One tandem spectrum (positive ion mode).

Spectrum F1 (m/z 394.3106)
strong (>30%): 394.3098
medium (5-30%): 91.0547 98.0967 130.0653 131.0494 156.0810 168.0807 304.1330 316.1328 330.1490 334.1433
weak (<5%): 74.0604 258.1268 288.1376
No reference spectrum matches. Formula: undetermined. Low-mass fragments fit 156.0810 C11H10N+, 130.0653 C9H8N+, 98.0967 C6H12N+, 91.0547 C7H7+, 74.0604 C3H8NO+. Retention 4.3 min.

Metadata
Organisms in the study include: Botrytis cinerea, Bacillus subtilis
MS platform: Q Exactive HF
Preparation in this study: Cell pellets extracted with 80% methanol; supernatants extracted with ethyl acetate; dried. UHPLC C18 (Kinetex 50x1 mm), 5 min water/acetonitrile formic acid gradient, Q Exactive HF, positive HESI, DDA.
Method: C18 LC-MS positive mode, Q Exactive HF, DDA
Study: Botrytis-Bacillus - Interaction
Keywords: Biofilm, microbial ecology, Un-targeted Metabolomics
